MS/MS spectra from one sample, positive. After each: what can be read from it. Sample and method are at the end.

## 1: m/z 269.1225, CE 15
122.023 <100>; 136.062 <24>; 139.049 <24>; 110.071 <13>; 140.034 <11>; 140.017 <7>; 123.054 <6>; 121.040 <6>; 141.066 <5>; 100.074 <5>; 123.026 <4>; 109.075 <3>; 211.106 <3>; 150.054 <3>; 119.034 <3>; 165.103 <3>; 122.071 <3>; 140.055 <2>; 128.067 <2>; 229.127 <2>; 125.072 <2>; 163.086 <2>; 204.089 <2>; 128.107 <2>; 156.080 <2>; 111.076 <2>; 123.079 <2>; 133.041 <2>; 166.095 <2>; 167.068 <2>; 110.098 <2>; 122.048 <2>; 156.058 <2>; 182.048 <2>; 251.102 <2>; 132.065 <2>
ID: Best ion formula, uncertain: C11H17N4O4+. RT = 0.8 min.
Annotated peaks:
141.066 C6H9N2O2+
140.034 C6H6NO3+
139.049 C6H7N2O2+
136.062 C4H10NO4+
123.054 C6H7N2O+
122.023 C6H4NO2+
121.040 C6H5N2O+
110.071 C5H8N3+

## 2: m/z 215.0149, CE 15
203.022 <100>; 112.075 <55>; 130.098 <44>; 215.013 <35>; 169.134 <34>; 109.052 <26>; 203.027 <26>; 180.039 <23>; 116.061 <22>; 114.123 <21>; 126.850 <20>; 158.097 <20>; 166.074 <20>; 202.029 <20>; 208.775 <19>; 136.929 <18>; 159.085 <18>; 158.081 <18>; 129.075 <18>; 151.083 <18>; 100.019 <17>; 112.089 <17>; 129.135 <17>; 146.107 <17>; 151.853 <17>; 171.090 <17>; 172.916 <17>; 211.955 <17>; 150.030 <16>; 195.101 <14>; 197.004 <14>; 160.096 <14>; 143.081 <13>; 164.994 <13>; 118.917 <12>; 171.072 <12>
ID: Neutral losses: H2O to 197.004. Formula: undetermined. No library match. RT = 0.9 min

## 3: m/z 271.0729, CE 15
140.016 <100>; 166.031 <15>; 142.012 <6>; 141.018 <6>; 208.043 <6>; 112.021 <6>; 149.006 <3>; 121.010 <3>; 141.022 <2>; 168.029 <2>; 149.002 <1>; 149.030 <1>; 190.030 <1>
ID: [M+H]+ of C11H14N2O4S; best candidate, uncertain: 3-(Cystein-S-yl)paracetamol, CC(=O)Nc1ccc(O)c(SCC(N)C(=O)O)c1. Likely class: Carboxylic acids and derivatives. RT = 0.9 min.
Possible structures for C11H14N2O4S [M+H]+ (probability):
0.51 3-(Cystein-S-yl)paracetamol, CC(=O)Nc1ccc(O)c(SCC(N)C(=O)O)c1
0.49 not listed
Annotated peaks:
208.043 C10H10NO2S+
166.031 C8H8NOS+
140.016 C6H6NOS+
112.021 C5H6NS+

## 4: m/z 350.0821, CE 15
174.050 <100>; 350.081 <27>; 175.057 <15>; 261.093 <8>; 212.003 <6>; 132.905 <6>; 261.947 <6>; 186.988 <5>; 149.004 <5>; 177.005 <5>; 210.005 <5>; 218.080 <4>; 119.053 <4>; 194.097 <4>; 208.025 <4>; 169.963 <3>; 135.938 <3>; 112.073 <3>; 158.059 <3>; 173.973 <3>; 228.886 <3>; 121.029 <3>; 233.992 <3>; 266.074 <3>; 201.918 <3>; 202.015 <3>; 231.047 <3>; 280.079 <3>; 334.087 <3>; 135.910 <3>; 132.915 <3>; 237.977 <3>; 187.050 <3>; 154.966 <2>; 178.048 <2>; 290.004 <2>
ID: Ion C14H17NNaO8+, likely [M+Na]+ of C14H17NO8; structure open. Likely class: Organooxygen compounds. Another ion of the same compound would help confirm this. RT = 1.6 min.
Annotated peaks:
350.081 C14H17NNaO8+ precursor
175.057 C5H12NaO5+

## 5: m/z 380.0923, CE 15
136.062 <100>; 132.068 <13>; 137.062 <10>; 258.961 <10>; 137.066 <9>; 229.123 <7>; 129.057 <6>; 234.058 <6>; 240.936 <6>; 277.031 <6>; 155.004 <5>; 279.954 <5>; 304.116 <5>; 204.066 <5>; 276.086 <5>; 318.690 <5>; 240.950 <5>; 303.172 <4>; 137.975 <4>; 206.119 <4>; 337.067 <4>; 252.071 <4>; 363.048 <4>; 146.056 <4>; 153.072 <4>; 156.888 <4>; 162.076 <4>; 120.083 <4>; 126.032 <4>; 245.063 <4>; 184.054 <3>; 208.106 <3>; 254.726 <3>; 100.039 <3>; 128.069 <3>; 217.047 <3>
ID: Tentative formulas, best first: C16H18N3O6S+ (score 0.08, explains 70%). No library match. RT = 1.8 min

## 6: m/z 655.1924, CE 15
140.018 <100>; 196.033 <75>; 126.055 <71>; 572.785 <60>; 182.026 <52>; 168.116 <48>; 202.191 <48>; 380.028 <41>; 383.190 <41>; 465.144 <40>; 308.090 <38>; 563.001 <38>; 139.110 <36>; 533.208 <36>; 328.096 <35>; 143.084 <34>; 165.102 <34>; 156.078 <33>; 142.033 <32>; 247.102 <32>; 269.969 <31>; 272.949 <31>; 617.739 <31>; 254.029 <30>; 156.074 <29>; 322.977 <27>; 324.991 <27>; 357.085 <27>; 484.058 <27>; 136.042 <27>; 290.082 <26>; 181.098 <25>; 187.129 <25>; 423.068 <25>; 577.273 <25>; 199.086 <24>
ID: Best ion formula, uncertain: C28H35N2O16+. This scan alone may not settle the call. RT = 1.8 min.
Possible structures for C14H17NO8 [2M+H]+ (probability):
0.30 Acetaminophen glucuronide, CC(=O)Nc1ccc(OC2OC(C(=O)O)C(O)C(O)C2O)cc1
0.70 not listed
Annotated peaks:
423.068 C17H15N2O11+
328.096 C21H14NO3+
308.090 C18H14NO4+
290.082 C18H12NO3+
272.949 C3HN2O13+
254.029 C10H8NO7+
199.086 C12H11N2O+
181.098 C9H13N2O2+
165.102 C9H13N2O+
140.018 C2H6NO6+
126.055 C6H8NO2+

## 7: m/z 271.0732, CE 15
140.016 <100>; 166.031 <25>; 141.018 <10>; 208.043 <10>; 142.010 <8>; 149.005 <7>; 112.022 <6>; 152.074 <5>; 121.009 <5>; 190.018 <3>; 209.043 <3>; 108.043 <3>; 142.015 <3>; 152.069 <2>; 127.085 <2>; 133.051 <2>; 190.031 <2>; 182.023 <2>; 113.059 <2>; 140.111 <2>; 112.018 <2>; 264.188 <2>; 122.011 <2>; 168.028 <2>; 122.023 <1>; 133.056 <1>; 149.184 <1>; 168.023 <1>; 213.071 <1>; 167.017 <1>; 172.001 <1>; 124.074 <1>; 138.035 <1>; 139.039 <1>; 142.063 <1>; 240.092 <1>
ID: [M+H]+ of C11H14N2O4S; a weak lead is 3-(Cystein-S-yl)paracetamol, CC(=O)Nc1ccc(O)c(SCC(N)C(=O)O)c1 or something close to it. Likely class: Carboxylic acids and derivatives. RT = 1.8 min.
Possible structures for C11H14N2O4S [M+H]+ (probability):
0.42 3-(Cystein-S-yl)paracetamol, CC(=O)Nc1ccc(O)c(SCC(N)C(=O)O)c1
0.58 not listed
Annotated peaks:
208.043 C10H10NO2S+
166.031 C8H8NOS+
149.005 C8H5OS+
140.016 C6H6NOS+
121.009 C7H5S+
112.022 C5H6NS+

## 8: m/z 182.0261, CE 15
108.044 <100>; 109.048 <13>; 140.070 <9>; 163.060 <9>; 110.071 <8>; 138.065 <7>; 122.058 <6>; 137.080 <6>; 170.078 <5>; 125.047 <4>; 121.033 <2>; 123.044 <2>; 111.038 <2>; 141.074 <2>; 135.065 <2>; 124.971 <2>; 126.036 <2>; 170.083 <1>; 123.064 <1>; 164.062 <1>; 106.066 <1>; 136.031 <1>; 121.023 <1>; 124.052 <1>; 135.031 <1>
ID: Tentative formulas, best first: C8H8NO2S+ (score 0.41, explains 31%). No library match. RT = 1.8 min

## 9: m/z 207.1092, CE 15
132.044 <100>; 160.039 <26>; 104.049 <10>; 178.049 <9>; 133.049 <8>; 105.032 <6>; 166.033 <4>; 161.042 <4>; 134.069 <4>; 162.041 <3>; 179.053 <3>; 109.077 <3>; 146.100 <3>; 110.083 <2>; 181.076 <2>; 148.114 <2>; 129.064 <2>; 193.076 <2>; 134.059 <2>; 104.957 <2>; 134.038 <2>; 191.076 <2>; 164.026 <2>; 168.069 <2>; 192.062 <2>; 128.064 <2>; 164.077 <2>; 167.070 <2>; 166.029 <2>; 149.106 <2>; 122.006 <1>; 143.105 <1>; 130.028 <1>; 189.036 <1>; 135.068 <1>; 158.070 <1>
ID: [M+Na]+ of C9H16N2O2; best candidate, uncertain: N-[3-(2-oxopyrrolidin-1-yl)propyl]acetamide, CC(=O)NCCCN1CCCC1=O. Another ion of the same compound would help confirm this. RT = 1.9 min.
Annotated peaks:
132.044 C6H7NNaO+
104.049 C7H6N+

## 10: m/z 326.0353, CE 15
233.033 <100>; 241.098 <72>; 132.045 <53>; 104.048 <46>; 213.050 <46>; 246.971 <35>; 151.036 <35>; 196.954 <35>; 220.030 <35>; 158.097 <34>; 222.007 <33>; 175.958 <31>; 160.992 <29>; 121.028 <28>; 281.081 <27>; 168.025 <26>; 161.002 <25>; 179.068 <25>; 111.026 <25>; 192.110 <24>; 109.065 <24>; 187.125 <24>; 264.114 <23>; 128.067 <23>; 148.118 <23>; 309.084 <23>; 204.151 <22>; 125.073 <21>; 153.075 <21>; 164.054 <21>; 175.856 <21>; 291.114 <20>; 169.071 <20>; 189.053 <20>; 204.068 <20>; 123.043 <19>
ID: Ion formula C11H12N5O3S2+; adduct and structure open. This scan alone may not settle the call. RT = 2.0 min

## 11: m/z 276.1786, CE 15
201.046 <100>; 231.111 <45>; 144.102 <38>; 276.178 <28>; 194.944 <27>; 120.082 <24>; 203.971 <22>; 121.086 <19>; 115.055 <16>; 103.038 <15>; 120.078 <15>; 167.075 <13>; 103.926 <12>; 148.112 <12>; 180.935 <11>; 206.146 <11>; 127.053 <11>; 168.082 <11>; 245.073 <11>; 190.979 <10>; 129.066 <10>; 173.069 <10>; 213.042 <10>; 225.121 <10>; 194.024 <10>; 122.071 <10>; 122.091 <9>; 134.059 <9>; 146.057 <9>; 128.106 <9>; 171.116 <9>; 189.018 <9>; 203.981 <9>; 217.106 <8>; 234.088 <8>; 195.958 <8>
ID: Low-mass fragments fit 148.112 C10H14N+, 121.086 C5H13O3+, 115.055 C9H7+, 103.038 C4H7O3+. Formula: undetermined. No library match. RT = 2.0 min

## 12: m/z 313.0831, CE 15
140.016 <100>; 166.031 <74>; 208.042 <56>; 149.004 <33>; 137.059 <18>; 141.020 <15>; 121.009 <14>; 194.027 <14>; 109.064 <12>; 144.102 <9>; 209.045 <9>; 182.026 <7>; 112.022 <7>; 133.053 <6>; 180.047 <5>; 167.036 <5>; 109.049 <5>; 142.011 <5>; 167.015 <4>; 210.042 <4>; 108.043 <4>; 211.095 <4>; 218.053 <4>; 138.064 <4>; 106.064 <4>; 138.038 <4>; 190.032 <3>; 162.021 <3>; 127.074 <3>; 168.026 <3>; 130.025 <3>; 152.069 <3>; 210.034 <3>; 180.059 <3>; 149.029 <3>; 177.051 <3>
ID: Likely Acetaminophen mercapturate, CC(=O)Nc1ccc(O)c(SCC(NC(C)=O)C(=O)O)c1 (C13H16N2O5S, [M+H]+). Likely class: Carboxylic acids and derivatives. RT = 2.1 min.
Possible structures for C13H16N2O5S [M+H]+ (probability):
0.76 Acetaminophen mercapturate, CC(=O)Nc1ccc(O)c(SCC(NC(C)=O)C(=O)O)c1
0.24 not listed
Annotated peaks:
208.042 C10H10NO2S+
194.027 C9H8NO2S+
182.026 C8H8NO2S+ from *Sc1cc(NC(C)=O)ccc1O
180.047 C9H10NOS+
166.031 C8H8NOS+
149.004 C8H5OS+
144.102 C7H14NO2+
140.016 C6H6NOS+
137.059 C8H9O2+
112.022 C5H6NS+
109.064 C7H9O+
109.049 C3H9O4+

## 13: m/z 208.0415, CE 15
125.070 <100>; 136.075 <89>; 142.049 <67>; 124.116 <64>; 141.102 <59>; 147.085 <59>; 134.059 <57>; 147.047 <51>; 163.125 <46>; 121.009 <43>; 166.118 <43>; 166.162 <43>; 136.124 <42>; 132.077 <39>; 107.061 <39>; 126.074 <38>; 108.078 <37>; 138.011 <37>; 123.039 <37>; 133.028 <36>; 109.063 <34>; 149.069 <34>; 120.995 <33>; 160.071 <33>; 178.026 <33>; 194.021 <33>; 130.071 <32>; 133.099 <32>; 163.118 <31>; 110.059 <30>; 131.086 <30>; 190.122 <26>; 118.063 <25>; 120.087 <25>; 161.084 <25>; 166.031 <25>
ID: Ion formula C10H10NO2S+; adduct and structure open. This scan alone may not settle the call. Much of the strong signal is not assigned to this ion. RT = 2.1 min

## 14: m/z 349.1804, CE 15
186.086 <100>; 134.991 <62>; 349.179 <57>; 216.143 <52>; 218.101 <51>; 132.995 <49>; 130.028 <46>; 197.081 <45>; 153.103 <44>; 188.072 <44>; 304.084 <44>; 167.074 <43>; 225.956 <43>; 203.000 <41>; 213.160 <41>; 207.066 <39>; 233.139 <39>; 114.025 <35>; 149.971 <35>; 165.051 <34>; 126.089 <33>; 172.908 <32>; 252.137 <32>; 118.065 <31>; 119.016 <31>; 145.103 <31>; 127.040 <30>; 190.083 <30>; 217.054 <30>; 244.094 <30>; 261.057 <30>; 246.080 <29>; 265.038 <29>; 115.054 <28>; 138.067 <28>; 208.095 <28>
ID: Low-mass fragments fit 118.065 C8H8N+, 115.054 C9H7+. Formula: undetermined. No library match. RT = 2.1 min

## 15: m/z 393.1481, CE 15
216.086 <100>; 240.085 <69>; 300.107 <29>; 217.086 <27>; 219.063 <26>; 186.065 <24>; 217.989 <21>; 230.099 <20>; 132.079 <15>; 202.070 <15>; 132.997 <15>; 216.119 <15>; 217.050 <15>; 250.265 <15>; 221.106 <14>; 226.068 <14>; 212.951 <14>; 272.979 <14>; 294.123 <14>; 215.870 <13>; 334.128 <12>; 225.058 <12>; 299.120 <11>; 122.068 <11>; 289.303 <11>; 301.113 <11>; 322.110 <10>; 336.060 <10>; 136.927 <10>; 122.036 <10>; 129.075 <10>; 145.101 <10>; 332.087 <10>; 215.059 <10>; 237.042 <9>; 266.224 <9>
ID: [M+H]+ of C16H20N6O6; best candidate, uncertain: COC(=O)NC(C(=O)OC)C(O)Cc1c(C)nc2n(C)c3nc[nH]c3c(=O)n12. This scan alone may not settle the call. RT = 2.2 min.
Possible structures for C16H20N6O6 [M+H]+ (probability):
0.56 COC(=O)NC(C(=O)OC)C(O)Cc1c(C)nc2n(C)c3nc[nH]c3c(=O)n12
0.44 not listed
Annotated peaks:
332.087 C15H14N3O6+
300.107 C14H14N5O3+
145.101 C11H13+

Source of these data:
Mass spectrometer: Waters SYNAPT G2-S
